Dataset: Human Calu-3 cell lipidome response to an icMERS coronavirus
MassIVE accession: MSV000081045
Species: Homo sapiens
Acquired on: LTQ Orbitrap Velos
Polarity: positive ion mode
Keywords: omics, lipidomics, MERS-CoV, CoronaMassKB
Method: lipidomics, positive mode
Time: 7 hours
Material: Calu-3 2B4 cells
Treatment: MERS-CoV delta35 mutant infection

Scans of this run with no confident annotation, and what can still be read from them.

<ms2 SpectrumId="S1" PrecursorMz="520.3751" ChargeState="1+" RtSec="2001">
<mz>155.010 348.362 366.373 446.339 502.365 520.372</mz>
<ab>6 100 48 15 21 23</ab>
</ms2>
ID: Probably LPC O-19:2, C27H54NO6P, as [M+H]+.
Peak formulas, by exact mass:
  520.372 precursor
  502.365 C27H53NO5P+ (loss of H2O)
  446.339 C24H49NO4P+ (loss of C3H6O2)
  366.373 C24H48NO+
  348.362 C24H46N+
  155.010 C3H8O5P+

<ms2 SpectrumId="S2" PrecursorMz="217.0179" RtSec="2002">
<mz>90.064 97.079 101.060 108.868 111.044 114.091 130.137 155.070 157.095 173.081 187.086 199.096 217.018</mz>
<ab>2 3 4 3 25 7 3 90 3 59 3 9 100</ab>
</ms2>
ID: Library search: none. Formula: undetermined. Small ions: 111.044 C6H7O2+.

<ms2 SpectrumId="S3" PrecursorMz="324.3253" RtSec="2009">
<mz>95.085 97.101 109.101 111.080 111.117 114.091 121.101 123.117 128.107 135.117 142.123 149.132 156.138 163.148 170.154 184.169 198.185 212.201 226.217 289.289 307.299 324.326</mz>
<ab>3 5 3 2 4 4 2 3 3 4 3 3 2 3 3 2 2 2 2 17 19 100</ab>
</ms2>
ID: Likely formula C21H41NO ([M+H]+, ion C21H42NO+). Likely class: Fatty Acyls.
Peak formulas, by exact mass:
  324.326 precursor
  307.299 C21H39O+ (loss of NH3)
  289.289 C21H37+ (loss of H2O + NH3)
  226.217 C14H28NO+ (loss of C7H14)
  212.201 C13H26NO+
  198.185 C12H24NO+
  184.169 C11H22NO+
  170.154 C10H20NO+
  163.148 C12H19+
  156.138 C9H18NO+
  149.132 C11H17+
  142.123 C8H16NO+
  135.117 C10H15+
  128.107 C7H14NO+
  123.117 C9H15+
  121.101 C9H13+
  114.091 C6H12NO+
  111.117 C8H15+
  111.080 C7H11O+
  109.101 C8H13+
  97.101 C7H13+
  95.085 C7H11+

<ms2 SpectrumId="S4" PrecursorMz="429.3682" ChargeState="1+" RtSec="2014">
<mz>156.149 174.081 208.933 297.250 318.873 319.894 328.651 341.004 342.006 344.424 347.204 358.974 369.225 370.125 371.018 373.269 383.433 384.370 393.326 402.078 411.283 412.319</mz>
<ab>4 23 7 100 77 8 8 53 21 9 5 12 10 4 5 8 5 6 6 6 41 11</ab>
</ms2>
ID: Likely siloxane background ion. This scan alone may not settle the call.

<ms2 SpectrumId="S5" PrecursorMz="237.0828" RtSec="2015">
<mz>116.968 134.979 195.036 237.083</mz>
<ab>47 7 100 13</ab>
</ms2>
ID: Reads as calcium adduct ion (CaC8H21O3S+).

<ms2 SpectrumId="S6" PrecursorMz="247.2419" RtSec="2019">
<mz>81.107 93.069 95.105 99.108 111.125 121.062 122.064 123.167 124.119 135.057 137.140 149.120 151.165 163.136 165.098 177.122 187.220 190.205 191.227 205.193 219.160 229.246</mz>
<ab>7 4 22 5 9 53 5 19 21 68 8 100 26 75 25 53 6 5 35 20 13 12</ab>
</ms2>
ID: Ion formula C18H31+; adduct and structure open. This scan alone may not settle the call. Much of the strong signal is not assigned to this ion.

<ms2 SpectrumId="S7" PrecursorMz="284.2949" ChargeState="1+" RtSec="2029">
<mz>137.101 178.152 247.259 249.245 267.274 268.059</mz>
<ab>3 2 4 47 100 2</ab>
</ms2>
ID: Ion formula probably C18H38NO+. This scan alone may not settle the call.

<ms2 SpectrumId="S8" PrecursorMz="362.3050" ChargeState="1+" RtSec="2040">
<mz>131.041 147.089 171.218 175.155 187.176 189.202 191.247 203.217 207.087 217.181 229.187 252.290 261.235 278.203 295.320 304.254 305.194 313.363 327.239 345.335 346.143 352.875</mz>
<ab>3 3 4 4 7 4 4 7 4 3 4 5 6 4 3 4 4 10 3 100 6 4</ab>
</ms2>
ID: Ion formula probably C23H40NO2+. Much of the strong signal is not assigned to this ion.

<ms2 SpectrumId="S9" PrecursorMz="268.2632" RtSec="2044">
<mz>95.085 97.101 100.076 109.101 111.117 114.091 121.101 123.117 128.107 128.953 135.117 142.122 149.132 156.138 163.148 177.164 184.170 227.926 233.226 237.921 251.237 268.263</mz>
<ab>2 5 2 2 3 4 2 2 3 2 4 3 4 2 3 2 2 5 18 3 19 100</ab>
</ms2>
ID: A weak lead: FA 17:1 amide, C17H33NO, [M+H]+.
Peak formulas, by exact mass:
  268.263 precursor
  251.237 C17H31O+ (loss of NH3)
  233.226 C17H29+ (loss of H2O + NH3)
  184.170 C11H22NO+ (loss of C6H12)
  156.138 C9H18NO+
  142.122 C8H16NO+
  135.117 C10H15+
  128.107 C7H14NO+
  123.117 C9H15+
  121.101 C9H13+
  114.091 C6H12NO+
  111.117 C8H15+
  109.101 C8H13+
  100.076 C5H10NO+
  97.101 C7H13+
  95.085 C7H11+

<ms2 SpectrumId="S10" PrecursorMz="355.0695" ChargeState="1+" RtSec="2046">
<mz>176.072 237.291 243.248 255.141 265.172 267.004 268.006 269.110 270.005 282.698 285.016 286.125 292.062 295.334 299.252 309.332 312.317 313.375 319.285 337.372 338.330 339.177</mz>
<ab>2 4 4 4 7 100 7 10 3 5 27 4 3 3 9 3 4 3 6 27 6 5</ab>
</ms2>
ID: Likely siloxane background ion. This scan alone may not settle the call.

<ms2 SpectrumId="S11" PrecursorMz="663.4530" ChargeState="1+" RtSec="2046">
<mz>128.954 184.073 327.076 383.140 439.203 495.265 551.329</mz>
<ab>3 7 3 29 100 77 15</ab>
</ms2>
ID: Likely Tris(2,4-di-tert-butylphenyl)phosphate, CC(C)(C)c1ccc(OP(=O)(Oc2ccc(C(C)(C)C)cc2C(C)(C)C)Oc2ccc(C(C)(C)C)cc2C(C)(C)C)c(C(C)(C)C)c1 or a close isomer (C42H63O4P, [M+H]+). Likely class: Organic phosphoric acids and derivatives.
Chance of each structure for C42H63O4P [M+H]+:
  Tris(2,4-di-tert-butylphenyl)phosphate, CC(C)(C)c1ccc(OP(=O)(Oc2ccc(C(C)(C)C)cc2C(C)(C)C)Oc2ccc(C(C)(C)C)cc2C(C)(C)C)c(C(C)(C)C)c1: 0.43
  tris(3,5-ditert-butylphenyl) phosphate, CC(C)(C)c1cc(OP(=O)(Oc2cc(C(C)(C)C)cc(C(C)(C)C)c2)Oc2cc(C(C)(C)C)cc(C(C)(C)C)c2)cc(C(C)(C)C)c1: 0.03
  not listed: 0.54
Peak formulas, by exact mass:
  551.329 C34H48O4P+
  495.265 C30H40O4P+
  439.203 C26H32O4P+
  383.140 C22H24O4P+

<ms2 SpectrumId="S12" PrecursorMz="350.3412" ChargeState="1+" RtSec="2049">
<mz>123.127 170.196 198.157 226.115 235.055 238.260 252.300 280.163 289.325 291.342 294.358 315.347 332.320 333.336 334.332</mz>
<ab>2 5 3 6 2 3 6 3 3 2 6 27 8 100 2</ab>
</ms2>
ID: Ion formula C23H44NO+; adduct and structure open. This scan alone may not settle the call.

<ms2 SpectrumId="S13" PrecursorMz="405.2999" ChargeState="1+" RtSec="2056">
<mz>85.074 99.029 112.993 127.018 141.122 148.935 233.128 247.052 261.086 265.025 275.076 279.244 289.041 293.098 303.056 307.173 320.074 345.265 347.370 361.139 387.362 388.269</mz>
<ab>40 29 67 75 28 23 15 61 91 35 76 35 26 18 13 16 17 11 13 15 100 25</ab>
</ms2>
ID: Ion formula probably C25H41O4+. This scan alone may not settle the call. Much of the strong signal is not assigned to this ion.

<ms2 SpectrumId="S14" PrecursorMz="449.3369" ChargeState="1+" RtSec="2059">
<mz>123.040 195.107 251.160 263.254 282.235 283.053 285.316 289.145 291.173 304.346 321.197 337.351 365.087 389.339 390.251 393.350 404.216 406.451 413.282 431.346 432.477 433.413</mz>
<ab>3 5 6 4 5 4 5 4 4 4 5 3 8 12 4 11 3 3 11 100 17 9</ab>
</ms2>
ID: Ion formula probably C26H45N2O4+. This scan alone may not settle the call. Much of the strong signal is not assigned to this ion.

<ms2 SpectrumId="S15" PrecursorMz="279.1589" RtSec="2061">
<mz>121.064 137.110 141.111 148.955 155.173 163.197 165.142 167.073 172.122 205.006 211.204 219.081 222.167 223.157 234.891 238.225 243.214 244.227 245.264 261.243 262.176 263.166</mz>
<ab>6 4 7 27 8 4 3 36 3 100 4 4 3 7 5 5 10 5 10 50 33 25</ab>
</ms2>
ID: Ion formula probably C16H23O4+. This scan alone may not settle the call. Much of the strong signal is not assigned to this ion.

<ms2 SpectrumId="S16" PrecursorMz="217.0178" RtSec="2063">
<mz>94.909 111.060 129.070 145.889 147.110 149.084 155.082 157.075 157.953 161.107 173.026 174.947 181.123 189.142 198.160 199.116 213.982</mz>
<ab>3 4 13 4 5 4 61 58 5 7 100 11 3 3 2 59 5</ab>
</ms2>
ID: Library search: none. Formula: undetermined.

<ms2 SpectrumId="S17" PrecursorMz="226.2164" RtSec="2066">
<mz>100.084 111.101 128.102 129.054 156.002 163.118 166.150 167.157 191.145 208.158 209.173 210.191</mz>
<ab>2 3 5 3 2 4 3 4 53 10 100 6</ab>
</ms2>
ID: Ion formula C14H28NO+; adduct and structure open. This scan alone may not settle the call. Much of the strong signal is not assigned to this ion.

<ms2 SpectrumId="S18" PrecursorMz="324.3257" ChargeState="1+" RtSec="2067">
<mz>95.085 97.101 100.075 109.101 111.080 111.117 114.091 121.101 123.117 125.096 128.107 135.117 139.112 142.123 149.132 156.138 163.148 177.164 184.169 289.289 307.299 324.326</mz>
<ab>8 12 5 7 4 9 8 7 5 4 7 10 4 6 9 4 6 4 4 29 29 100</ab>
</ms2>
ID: Likely formula C21H41NO ([M+H]+, ion C21H42NO+). Likely class: Fatty Acyls.
Peak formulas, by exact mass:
  324.326 precursor
  307.299 C21H39O+ (loss of NH3)
  289.289 C21H37+ (loss of H2O + NH3)
  184.169 C11H22NO+
  177.164 C13H21+
  163.148 C12H19+
  156.138 C9H18NO+
  149.132 C11H17+
  142.123 C8H16NO+
  139.112 C9H15O+
  135.117 C10H15+
  128.107 C7H14NO+
  125.096 C8H13O+
  123.117 C9H15+
  121.101 C9H13+
  114.091 C6H12NO+
  111.117 C8H15+
  111.080 C7H11O+
  109.101 C8H13+
  100.075 C5H10NO+
  97.101 C7H13+
  95.085 C7H11+

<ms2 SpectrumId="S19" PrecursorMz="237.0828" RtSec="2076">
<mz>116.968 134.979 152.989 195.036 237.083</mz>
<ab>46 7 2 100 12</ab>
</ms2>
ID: Reads as calcium adduct ion (CaC8H21O3S+).

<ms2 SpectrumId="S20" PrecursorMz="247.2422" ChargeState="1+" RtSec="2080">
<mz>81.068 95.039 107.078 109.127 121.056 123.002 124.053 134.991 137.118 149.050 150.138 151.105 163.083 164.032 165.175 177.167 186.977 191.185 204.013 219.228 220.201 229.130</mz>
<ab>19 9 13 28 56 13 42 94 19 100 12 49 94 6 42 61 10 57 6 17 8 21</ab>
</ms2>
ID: Ion formula C18H31+; adduct and structure open. This scan alone may not settle the call. Much of the strong signal is not assigned to this ion.

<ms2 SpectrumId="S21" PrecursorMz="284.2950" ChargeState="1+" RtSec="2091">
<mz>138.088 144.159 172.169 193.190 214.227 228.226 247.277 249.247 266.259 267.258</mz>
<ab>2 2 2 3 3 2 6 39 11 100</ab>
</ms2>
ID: Ion formula probably C18H38NO+. This scan alone may not settle the call.

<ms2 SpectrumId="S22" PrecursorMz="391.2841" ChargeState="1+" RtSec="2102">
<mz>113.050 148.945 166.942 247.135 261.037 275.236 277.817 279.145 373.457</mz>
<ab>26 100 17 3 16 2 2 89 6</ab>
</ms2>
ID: Ion formula probably C24H39O4+. This scan alone may not settle the call. Much of the strong signal is not assigned to this ion.
